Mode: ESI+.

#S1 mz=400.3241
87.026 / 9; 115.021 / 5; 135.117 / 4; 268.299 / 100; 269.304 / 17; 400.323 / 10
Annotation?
Likely formula C23H45NO2S ([M+H]+, ion C23H46NO2S+). Confidence 0.79. Retention 9.4 min.
Fragment ions: 87.026 = C4H7S+; 115.021 = C5H7OS+; 135.117 = C10H15+; 268.299 = C18H38N+; 400.323 = C23H46NO2S+ (precursor)

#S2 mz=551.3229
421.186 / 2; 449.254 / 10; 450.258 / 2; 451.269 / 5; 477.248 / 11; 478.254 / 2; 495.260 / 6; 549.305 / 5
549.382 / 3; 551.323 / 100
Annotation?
Best ion formula, uncertain: C33H44FN2O4+. This scan alone may not settle the call. Confidence 0.72. Retention 8.4 min.
Fragment ions: 477.248 = C30H34FO4+; 495.260 = C29H36FN2O4+; 551.323 = C33H44FN2O4+ (precursor)
Candidates for C33H43FN2O4 [M+H]+, with the chance of each: Cc1nc2c(cc(C3CCC(C)(C)CC3)n2C)c(-c2cc(F)c3c(c2C)CCCO3)c1C(OC(C)(C)C)C(=O)O 27%; none of these 73%

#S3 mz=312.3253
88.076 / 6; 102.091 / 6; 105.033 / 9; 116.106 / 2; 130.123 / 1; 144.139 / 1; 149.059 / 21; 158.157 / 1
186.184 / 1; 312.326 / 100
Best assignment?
Composition C20H42NO+; not identified further. This scan alone may not settle the call. Retention 9.2 min.

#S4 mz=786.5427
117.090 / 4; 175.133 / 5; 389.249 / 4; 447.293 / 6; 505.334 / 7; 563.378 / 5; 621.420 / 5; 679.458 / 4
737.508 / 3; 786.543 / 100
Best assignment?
Best ion formula, uncertain: C44H78NNaO7P+. This ion alone may not settle the call. Retention 9.6 min.

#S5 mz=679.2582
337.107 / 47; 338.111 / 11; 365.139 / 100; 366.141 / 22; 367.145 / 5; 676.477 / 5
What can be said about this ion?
Formula candidates: C33H43O15+, score 0.36. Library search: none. Retention 8.3 min.

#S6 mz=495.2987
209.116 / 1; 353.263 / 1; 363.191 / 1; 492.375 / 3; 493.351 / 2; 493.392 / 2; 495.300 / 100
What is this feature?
Composition C29H45NaO3P+; not identified further. This ion alone may not settle the call. Retention 9.3 min.

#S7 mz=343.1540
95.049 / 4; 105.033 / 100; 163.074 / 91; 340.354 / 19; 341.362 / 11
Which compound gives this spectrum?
Tentatively Di(propylene glycol) dibenzoate, CC(COCC(C)OC(=O)c1ccccc1)OC(=O)c1ccccc1 (C20H22O5, [M+H]+). Confidence 0.59. Retention 9.7 min.
Fragment ions: 95.049 = C6H7O+; 105.033 = C7H5O+; 163.074 = C10H11O2+
Candidates for C20H22O5 [M+H]+, with the chance of each: Di(propylene glycol) dibenzoate, CC(COCC(C)OC(=O)c1ccccc1)OC(=O)c1ccccc1 59%; 2-(2-benzoyloxypropoxy)propyl benzoate, CC(COC(=O)c1ccccc1)OCC(C)OC(=O)c1ccccc1 11%; 3-(3-benzoyloxypropoxy)propyl benzoate, O=C(OCCCOCCCOC(=O)c1ccccc1)c1ccccc1 10%; 2-(1-benzoyloxypropan-2-yloxy)propyl benzoate, CC(COC(=O)c1ccccc1)OC(C)COC(=O)c1ccccc1 9%; none of these 11%

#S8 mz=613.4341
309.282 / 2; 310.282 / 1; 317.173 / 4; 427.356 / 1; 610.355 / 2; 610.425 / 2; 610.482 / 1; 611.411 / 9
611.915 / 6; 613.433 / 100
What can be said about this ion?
Best ion formula, uncertain: C32H62NaO9+. This ion alone may not settle the call. Retention 8.5 min.

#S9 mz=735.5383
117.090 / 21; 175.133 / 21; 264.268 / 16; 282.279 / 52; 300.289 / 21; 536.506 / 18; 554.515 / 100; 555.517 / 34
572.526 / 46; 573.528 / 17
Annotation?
Best ion formula, uncertain: C42H76N2O6P+. This scan alone may not settle the call. Confidence 0.78. Retention 9.5 min.
Fragment ions: 117.090 = C6H13O2+; 175.133 = C9H19O3+; 264.268 = C18H34N+; 282.279 = C18H36NO+; 300.289 = C18H38NO2+; 536.506 = C34H66NO3+

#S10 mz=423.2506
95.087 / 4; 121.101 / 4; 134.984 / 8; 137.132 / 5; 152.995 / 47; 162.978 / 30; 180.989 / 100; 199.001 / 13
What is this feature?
Likely formula C20H39O7P ([M+H]+, ion C20H40O7P+). This scan alone may not settle the call. Confidence 0.83. Retention 9.8 min.
Fragment ions: 121.101 = C9H13+; 134.984 = C3H4O4P+; 137.132 = C10H17+; 152.995 = C3H6O5P+; 162.978 = C4H4O5P+; 180.989 = C4H6O6P+
Candidates for C20H39O7P [M+H]+, with the chance of each: dibutyl 2-dibutoxyphosphorylbutanedioate, CCCCOC(=O)CC(C(=O)OCCCC)P(=O)(OCCCC)OCCCC 30%; (1,4-dioctoxy-1,4-dioxobutan-2-yl)phosphonic acid, CCCCCCCCOC(=O)CC(C(=O)OCCCCCCCC)P(=O)(O)O 11%; none of these 59%

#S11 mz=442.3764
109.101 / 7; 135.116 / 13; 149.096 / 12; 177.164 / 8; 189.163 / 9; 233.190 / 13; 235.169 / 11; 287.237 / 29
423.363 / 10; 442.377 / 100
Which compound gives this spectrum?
Best ion formula, uncertain: C30H49O2+. What was isolated is the M+1 isotope of that ion. Confidence 0.85. Retention 8.9 min.

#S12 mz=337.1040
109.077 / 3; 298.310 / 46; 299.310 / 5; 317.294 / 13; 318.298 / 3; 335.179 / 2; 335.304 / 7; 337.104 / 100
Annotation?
Best ion formula, uncertain: C18H18NaO5+. This scan alone may not settle the call. Retention 9.1 min.

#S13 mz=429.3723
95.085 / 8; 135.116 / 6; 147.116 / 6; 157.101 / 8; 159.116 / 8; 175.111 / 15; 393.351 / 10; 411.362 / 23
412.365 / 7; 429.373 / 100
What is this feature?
[M+H]+ of C29H48O2; a weak lead is CCC(CCC(C)C1CCC2C3C(=O)C=C4CC(O)CCC4(C)C3CCC12C)C(C)C or something close to it. Confidence 0.51. Retention 9.4 min.
Fragment ions: 95.085 = C7H11+; 135.116 = C10H15+; 147.116 = C11H15+; 157.101 = C12H13+; 159.116 = C12H15+; 175.111 = C12H15O+; 393.351 = C29H45+; 411.362 = C29H47O+; 429.373 = C29H49O2+ (precursor)
Candidates for C29H48O2 [M+H]+, with the chance of each: CCC(CCC(C)C1CCC2C3C(=O)C=C4CC(O)CCC4(C)C3CCC12C)C(C)C 24%; 6alpha-hydroxystigmast-4-en-3-one, CCC(CCC(C)C1CCC2C3CC(O)C4=CC(=O)CCC4(C)C3CCC12C)C(C)C 10%; CCC(CCC(C)C1CCC2C3C(C=O)=C4CC(O)CCC4(C)C3CCC12C)C(C)C 5%; none of these 61%

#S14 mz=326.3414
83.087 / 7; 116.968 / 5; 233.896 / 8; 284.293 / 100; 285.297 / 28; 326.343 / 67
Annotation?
Likely formula C21H43NO ([M+H]+, ion C21H44NO+). Confidence 0.75. Retention 9.3 min.
Fragment ions: 83.087 = C6H11+; 284.293 = C18H38NO+; 326.343 = C21H44NO+ (precursor)

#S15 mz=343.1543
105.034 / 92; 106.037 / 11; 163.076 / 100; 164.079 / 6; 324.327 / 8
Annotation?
Tentatively Di(propylene glycol) dibenzoate, CC(COCC(C)OC(=O)c1ccccc1)OC(=O)c1ccccc1 (C20H22O5, [M+H]+). Likely class: Benzene and substituted derivatives. Confidence 0.61. Retention 8.5 min.
Fragment ions: 105.034 = C7H5O+; 163.076 = C10H11O2+
Candidates for C20H22O5 [M+H]+, with the chance of each: Di(propylene glycol) dibenzoate, CC(COCC(C)OC(=O)c1ccccc1)OC(=O)c1ccccc1 61%; 2-(2-benzoyloxypropoxy)propyl benzoate, CC(COC(=O)c1ccccc1)OCC(C)OC(=O)c1ccccc1 11%; 3-(3-benzoyloxypropoxy)propyl benzoate, O=C(OCCCOCCCOC(=O)c1ccccc1)c1ccccc1 10%; 2-(1-benzoyloxypropan-2-yloxy)propyl benzoate, CC(COC(=O)c1ccccc1)OC(C)COC(=O)c1ccccc1 9%; none of these 9%

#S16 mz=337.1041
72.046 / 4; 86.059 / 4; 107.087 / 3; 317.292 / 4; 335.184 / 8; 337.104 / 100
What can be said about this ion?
Best ion formula, uncertain: C18H18NaO5+. This scan alone may not settle the call. Retention 9.6 min.

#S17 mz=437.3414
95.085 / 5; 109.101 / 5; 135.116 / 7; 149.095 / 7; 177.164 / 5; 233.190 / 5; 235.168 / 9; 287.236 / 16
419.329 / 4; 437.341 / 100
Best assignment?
Likely formula C30H44O2 ([M+H]+, ion C30H45O2+). This scan alone may not settle the call. Confidence 0.70. Retention 8.9 min.
Fragment ions: 95.085 = C7H11+; 109.101 = C8H13+; 135.116 = C10H15+; 149.095 = C10H13O+; 177.164 = C13H21+; 233.190 = C16H25O+; 235.168 = C15H23O2+; 287.236 = C20H31O+; 419.329 = C30H43O+; 437.341 = C30H45O2+ (precursor)
Candidates for C30H44O2 [M+H]+, with the chance of each: CC1CCC2(C)CCC3(C)C(=CC(=O)C4C5(C)C=CC(=O)C(C)(C)C5CCC43C)C2C1C (in silico) 10%; CC1(C)CCC2(C)CCC3(C)C(=CC(=O)C4C5(C)C=CC(=O)C(C)(C)C5CCC43C)C2C1 (in silico) 9%; none of these 81%

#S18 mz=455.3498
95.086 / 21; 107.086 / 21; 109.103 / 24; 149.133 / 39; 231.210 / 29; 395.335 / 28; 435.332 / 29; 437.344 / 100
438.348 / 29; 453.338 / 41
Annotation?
Best ion formula, uncertain: C30H47O3+. Confidence 0.82. Retention 8.5 min.
Fragment ions: 95.086 = C7H11+; 107.086 = C8H11+; 149.133 = C11H17+; 231.210 = C17H27+; 395.335 = C28H43O+; 437.344 = C30H45O2+

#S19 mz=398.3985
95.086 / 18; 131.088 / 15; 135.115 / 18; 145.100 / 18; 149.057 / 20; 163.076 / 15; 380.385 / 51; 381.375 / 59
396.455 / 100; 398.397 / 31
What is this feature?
Best ion formula, uncertain: C25H52NO2+. Retention 9.8 min.

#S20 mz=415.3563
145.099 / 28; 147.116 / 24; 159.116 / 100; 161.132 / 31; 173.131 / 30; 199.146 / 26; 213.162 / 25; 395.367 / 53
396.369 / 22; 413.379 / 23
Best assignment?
Likely formula C28H46O2 ([M+H]+, ion C28H47O2+). Likely class: Steroids and steroid derivatives. This scan alone may not settle the call. Confidence 0.76. Retention 9.2 min.
Fragment ions: 147.116 = C11H15+; 159.116 = C12H15+; 161.132 = C12H17+; 173.131 = C13H17+; 199.146 = C15H19+; 213.162 = C16H21+
Candidates for C28H46O2 [M+H]+, with the chance of each: 7-Ketocampesterol, CC(C)C(C)CCC(C)C1CCC2C3C(=O)C=C4CC(O)CCC4(C)C3CCC12C 16%; CC(C)C(C)CCC(C)C1CCC2C3C(C=O)=C4CC(O)CCC4(C)C3CCC12C 14%; CCC(CCCC1CCC2C3C(=O)C=C4CC(O)CCC4(C)C3CCC12C)C(C)C 10%; CC(CCCC(C)(C)C)C1CCC2C3C(=O)C=C4CC(O)CCC4(C)C3CCC12C 8%; none of these 52%

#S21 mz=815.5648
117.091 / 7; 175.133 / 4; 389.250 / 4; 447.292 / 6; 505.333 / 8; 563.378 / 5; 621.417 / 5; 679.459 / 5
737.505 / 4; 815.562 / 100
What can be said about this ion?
Best ion formula, uncertain: C46H81NaO8P+. This ion alone may not settle the call. Confidence 0.72. Retention 9.8 min.
Fragment ions: 117.091 = C6H13O2+; 175.133 = C9H19O3+; 563.378 = C31H57NaO5P+; 737.505 = C40H75NaO8P+; 815.562 = C46H81NaO8P+ (precursor)

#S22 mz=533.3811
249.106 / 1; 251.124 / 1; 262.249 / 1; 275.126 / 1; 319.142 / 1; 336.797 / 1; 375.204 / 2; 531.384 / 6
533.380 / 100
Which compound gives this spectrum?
Best ion formula, uncertain: C30H54NaO6+. This ion alone may not settle the call. Retention 9.5 min.

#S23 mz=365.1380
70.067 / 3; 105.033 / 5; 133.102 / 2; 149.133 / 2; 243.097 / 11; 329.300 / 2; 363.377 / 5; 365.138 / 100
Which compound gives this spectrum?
Low-mass fragments fit 149.133 C11H17+, 70.067 C4H8N+. Formula: undetermined. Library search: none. Retention 8.4 min.

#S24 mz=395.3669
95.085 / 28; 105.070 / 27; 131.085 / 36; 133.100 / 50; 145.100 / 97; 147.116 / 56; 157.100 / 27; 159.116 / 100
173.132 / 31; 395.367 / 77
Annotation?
Best ion formula, uncertain: C29H47+. Likely class: Steroids and steroid derivatives. Confidence 0.88. Retention 9.2 min.
Fragment ions: 95.085 = C7H11+; 105.070 = C8H9+; 131.085 = C10H11+; 133.100 = C10H13+; 145.100 = C11H13+; 147.116 = C11H15+; 157.100 = C12H13+; 159.116 = C12H15+; 173.132 = C13H17+; 395.367 = C29H47+ (precursor)
Candidates, with the chance of each: Ikshusterol, CCC(CCC(C)C1CCC2C3C(O)C=C4CC(O)CCC4(C)C3CCC12C)C(C)C as [M+H-2H2O]+ 19%; Stigmast-4-ene-3,6-diol, CCC(CCC(C)C1CCC2C3CC(O)C4=CC(O)CCC4(C)C3CCC12C)C(C)C as [M+H-2H2O]+ 4%; CCC(CCC(C)C1CCC2C3C=CC4=CC=CCC4(C)C3CCC12C)C(C)C as [M+H]+ 4%; none of these 73%

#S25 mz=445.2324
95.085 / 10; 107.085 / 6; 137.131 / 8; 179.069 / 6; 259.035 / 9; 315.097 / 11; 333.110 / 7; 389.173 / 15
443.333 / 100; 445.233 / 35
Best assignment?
Best ion formula, uncertain: C20H39NaO7P+. Much of the strong signal is not assigned to this ion. Retention 9.6 min.

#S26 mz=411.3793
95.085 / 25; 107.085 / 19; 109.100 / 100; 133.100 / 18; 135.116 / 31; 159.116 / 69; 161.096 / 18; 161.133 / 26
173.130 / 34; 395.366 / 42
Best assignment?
Likely formula C26H50O3 ([M+H]+, ion C26H51O3+). This scan alone may not settle the call. Confidence 0.86. Retention 9.3 min.
Fragment ions: 95.085 = C7H11+; 107.085 = C8H11+; 109.100 = C8H13+; 133.100 = C10H13+; 135.116 = C10H15+; 159.116 = C12H15+; 161.133 = C12H17+; 173.130 = C13H17+

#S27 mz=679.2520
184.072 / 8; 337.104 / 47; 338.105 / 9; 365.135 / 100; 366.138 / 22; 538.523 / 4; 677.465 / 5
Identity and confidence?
Formula candidates: C40H39O10+, score 0.21. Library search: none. Retention 9.5 min.

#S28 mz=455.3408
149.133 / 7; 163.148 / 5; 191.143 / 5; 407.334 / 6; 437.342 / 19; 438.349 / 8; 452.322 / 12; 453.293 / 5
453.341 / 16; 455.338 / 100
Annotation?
Losses from the precursor: CH4S to 407.334. Low-mass fragments fit 149.133 C11H17+. Formula: undetermined. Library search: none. Retention 8.4 min.

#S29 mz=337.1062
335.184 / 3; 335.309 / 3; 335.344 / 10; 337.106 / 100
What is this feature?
Best ion formula, uncertain: C18H18NaO5+. This scan alone may not settle the call. Retention 8.6 min.

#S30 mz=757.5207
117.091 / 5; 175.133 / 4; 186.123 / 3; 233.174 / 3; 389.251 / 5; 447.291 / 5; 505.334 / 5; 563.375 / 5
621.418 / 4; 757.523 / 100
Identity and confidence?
Best ion formula, uncertain: C42H75N2NaO6P+. This ion alone may not settle the call. Confidence 0.82. Retention 9.4 min.
Fragment ions: 117.091 = C6H13O2+; 175.133 = C9H19O3+; 186.123 = C11H17NNa+; 757.523 = C42H75N2NaO6P+ (precursor)

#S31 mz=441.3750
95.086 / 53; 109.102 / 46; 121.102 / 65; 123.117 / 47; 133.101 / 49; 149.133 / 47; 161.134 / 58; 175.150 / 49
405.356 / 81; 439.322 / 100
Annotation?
Likely formula C30H48O2 ([M+H]+, ion C30H49O2+). This scan alone may not settle the call. Confidence 0.76. Retention 8.4 min.
Fragment ions: 95.086 = C7H11+; 109.102 = C8H13+; 121.102 = C9H13+; 123.117 = C9H15+; 133.101 = C10H13+; 149.133 = C11H17+; 161.134 = C12H17+; 175.150 = C13H19+; 405.356 = C30H45+

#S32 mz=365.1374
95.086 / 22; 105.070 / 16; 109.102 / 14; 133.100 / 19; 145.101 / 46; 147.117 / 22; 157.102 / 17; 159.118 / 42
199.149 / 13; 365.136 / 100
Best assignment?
Tentatively Di(propylene glycol) dibenzoate, CC(COCC(C)OC(=O)c1ccccc1)OC(=O)c1ccccc1 (C20H22O5, [M+Na]+). Likely class: Benzene and substituted derivatives. This ion alone may not settle the call. Confidence 0.54. Retention 8.8 min.
Fragment ions: 95.086 = C7H11+; 105.070 = C8H9+; 109.102 = C8H13+; 145.101 = C11H13+; 147.117 = C11H15+; 157.102 = C12H13+; 159.118 = C12H15+; 199.149 = C15H19+; 365.136 = C20H22NaO5+ (precursor)

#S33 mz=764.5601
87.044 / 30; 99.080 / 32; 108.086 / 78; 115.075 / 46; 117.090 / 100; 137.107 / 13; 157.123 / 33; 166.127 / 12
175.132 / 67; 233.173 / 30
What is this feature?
Best ion formula, uncertain: C44H79NO7P+. This scan alone may not settle the call. Confidence 0.75. Retention 9.6 min.
Fragment ions: 87.044 = C4H7O2+; 99.080 = C6H11O+; 115.075 = C6H11O2+; 117.090 = C6H13O2+; 157.123 = C9H17O2+; 175.132 = C9H19O3+; 233.173 = C12H25O4+

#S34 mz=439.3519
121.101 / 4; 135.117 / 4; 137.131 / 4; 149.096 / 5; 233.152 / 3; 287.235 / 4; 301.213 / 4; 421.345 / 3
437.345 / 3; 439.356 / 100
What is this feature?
Likely formula C30H46O2 ([M+H]+, ion C30H47O2+). Likely class: Prenol lipids. This scan alone may not settle the call. Confidence 0.88. Retention 9.1 min.
Fragment ions: 121.101 = C9H13+; 135.117 = C10H15+; 137.131 = C10H17+; 149.096 = C10H13O+; 233.152 = C15H21O2+; 287.235 = C20H31O+; 301.213 = C20H29O2+; 421.345 = C30H45O+; 439.356 = C30H47O2+ (precursor)
Candidates for C30H46O2 [M+H]+, with the chance of each: Olean-12-ene-3,11-dione, CC1(C)CCC2(C)CCC3(C)C(=CC(=O)C4C5(C)CCC(=O)C(C)(C)C5CCC43C)C2C1 24%; CC1CCC2(C)CCC3(C)C(=CC(=O)C4C5(C)CCC(=O)C(C)(C)C5CCC43C)C2C1C 13%; CC1(CO)CCC2(C)CCC3(C)C(=CC(=O)C4C5(C)CC=CC(C)(C)C5CCC43C)C2C1 10%; none of these 53%

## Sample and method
Organism or sample type: Homo sapiens
Acquired on: maXis
Preparation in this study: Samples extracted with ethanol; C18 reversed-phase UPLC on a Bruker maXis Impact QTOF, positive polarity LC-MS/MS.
Sample metadata: method: C18 RP-UPLC maXis Impact positive mode; clinical group: healthy late preterm infant; material: feces
MassIVE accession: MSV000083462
